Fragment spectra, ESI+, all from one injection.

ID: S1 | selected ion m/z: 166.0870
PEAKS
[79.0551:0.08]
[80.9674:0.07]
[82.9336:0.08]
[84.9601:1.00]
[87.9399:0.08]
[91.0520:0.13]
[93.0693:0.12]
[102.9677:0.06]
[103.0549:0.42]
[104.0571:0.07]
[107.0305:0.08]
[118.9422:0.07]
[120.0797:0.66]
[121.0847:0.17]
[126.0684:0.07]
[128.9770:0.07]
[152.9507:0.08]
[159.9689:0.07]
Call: Best ion formula, uncertain: C9H12NO2+. This scan alone may not settle the call. Much of the strong signal is not assigned to this ion. tR 1.0 min.

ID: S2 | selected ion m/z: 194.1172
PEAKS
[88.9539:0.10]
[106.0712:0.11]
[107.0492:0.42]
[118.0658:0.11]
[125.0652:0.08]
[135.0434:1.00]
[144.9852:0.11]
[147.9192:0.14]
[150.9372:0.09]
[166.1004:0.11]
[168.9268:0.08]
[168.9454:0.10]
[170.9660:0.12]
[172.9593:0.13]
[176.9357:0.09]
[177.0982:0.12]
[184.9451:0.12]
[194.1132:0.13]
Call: C11H16NO2+; most likely C11H15NO2 as [M+H]+. No structure assigned. Estimated probability 0.82. tR 1.5 min.
Fragment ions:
107.0492 C7H7O+ loss of C4H9NO
118.0658 C8H8N+ loss of C3H8O2
135.0434 C8H7O2+ loss of C3H9N

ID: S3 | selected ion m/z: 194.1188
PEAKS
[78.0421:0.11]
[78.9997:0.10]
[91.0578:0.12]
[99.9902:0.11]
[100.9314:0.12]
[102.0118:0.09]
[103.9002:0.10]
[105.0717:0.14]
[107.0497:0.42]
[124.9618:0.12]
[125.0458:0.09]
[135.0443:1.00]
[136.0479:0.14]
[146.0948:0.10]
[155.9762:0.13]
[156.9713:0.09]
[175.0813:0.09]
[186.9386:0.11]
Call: Ion formula C11H16NO2+; adduct and structure open. This scan alone may not settle the call. Estimated probability 0.95. tR 1.6 min.
Fragment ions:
107.0497 C7H7O+ loss of C4H9NO
135.0443 C8H7O2+ loss of C3H9N

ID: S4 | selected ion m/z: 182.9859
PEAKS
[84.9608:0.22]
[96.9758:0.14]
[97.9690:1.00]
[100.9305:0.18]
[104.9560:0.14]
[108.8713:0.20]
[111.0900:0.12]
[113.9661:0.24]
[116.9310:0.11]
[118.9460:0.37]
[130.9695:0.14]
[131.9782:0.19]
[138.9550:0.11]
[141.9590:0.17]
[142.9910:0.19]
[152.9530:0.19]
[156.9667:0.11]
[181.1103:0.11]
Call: Likely inorganic or metal-containing ion. Estimated probability 0.65. tR 1.6 min.

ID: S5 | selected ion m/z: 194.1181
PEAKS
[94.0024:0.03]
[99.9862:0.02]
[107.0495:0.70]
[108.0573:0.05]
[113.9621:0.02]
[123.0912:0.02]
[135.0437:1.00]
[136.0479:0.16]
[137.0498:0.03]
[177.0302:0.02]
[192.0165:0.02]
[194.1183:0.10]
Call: Ion formula C11H16NO2+; adduct and structure open. This scan alone may not settle the call. Estimated probability 0.97. tR 2.2 min.
Fragment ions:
107.0495 C7H7O+ loss of C4H9NO
135.0437 C8H7O2+ loss of C3H9N
194.1183 C11H16NO2+ precursor

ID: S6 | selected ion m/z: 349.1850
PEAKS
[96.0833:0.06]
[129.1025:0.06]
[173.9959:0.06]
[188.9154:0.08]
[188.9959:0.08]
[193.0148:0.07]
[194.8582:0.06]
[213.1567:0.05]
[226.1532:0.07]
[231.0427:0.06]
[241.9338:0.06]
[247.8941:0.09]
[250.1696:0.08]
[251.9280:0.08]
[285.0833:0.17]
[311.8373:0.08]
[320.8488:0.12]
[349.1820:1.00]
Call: Best ion formula, uncertain: C18H23F2N4O+. This scan alone may not settle the call. tR 2.4 min.

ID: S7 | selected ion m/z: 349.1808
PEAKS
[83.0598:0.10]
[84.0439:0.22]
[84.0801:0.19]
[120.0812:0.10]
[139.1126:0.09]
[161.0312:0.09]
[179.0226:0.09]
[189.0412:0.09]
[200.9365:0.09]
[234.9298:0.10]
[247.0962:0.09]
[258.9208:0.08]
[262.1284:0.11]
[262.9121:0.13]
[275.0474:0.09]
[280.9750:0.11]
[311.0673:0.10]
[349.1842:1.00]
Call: By mass alone: 139.1126 C9H15O+, 120.0812 C8H10N+, 84.0801 C5H10N+, 84.0439 C4H6NO+, 83.0598 C4H7N2+. Possible markers: 120.0812 (phenylalanine immonium), 84.0801 (lysine or pipecolate immonium), 84.0439 (glutamate or glutamine fragment). tR 2.5 min.

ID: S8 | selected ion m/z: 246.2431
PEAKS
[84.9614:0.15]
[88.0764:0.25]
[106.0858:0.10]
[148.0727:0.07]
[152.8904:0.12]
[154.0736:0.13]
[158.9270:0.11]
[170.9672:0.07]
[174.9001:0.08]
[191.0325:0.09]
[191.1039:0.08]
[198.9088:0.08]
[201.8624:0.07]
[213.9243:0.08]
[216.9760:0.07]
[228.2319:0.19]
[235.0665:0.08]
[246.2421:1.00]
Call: Ion formula C14H32NO2+; adduct and structure open. tR 3.6 min.

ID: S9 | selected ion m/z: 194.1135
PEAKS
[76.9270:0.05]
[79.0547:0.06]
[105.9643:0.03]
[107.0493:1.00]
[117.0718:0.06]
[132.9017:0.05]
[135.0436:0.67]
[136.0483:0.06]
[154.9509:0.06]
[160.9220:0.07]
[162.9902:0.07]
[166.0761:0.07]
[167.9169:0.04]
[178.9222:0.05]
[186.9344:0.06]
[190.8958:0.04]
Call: Unassigned. tR 4.2 min.

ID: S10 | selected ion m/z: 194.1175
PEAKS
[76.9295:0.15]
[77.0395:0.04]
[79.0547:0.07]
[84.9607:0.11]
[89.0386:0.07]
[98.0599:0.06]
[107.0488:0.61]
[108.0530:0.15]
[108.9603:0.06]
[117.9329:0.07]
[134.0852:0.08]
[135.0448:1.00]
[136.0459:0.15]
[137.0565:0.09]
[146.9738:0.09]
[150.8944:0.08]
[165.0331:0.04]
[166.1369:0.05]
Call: Ion formula C11H16NO2+; adduct and structure open. This scan alone may not settle the call. Estimated probability 0.97. tR 4.3 min.
Fragment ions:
77.0395 C6H5+
79.0547 C6H7+
89.0386 C7H5+
98.0599 C5H8NO+ loss of C6H8O
107.0488 C7H7O+ loss of C4H9NO
135.0448 C8H7O2+ loss of C3H9N

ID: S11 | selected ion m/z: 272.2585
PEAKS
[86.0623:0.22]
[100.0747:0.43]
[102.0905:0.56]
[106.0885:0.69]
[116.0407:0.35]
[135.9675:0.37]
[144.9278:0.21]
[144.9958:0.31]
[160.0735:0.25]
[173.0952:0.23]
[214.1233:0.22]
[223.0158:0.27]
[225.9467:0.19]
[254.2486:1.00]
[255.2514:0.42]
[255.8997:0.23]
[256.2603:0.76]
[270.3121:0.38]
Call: Ion formula C16H34NO2+; adduct and structure open. Much of the strong signal is not assigned to this ion. tR 4.5 min.

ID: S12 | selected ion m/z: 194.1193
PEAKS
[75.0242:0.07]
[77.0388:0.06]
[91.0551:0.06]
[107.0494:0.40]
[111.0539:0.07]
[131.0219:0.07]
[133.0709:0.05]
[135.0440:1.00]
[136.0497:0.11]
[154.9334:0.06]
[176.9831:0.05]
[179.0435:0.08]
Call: By mass alone: 107.0494 C7H7O+, 91.0551 C7H7+, 77.0388 C6H5+. tR 4.5 min.

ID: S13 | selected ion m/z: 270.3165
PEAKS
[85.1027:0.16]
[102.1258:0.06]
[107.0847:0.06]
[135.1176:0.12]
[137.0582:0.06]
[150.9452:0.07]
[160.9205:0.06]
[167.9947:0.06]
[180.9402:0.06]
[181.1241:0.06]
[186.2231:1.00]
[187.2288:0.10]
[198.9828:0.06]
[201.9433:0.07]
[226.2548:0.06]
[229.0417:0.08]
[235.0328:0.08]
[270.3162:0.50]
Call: Best ion formula, uncertain: C18H40N+. tR 5.2 min.

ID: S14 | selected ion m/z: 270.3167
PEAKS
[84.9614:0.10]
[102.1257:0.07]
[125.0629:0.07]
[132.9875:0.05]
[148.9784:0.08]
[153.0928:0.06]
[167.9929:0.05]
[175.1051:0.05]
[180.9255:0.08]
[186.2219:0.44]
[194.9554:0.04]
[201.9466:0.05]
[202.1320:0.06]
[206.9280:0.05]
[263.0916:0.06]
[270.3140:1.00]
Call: Ion formula C18H40N+; adduct and structure open. This scan alone may not settle the call. tR 5.2 min.

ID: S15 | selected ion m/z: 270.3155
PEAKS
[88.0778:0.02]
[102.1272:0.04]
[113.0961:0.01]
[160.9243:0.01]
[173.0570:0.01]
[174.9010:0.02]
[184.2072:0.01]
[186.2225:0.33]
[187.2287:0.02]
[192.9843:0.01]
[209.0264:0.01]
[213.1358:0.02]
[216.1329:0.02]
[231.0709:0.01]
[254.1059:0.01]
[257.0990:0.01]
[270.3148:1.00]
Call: Ion formula C18H40N+; adduct and structure open. Class: Organonitrogen compounds. This scan alone may not settle the call. Estimated probability 0.95. tR 5.3 min.
Fragment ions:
102.1272 C6H16N+
186.2225 C12H28N+ loss of C6H12
270.3148 C18H40N+ precursor

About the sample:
MS platform: maXis
Study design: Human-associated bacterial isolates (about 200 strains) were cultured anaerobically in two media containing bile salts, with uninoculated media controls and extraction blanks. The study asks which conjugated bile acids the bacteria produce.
This injection: run type: blank; method: polar C18 reverse phase, positive ESI, maXis Q-ToF
Title: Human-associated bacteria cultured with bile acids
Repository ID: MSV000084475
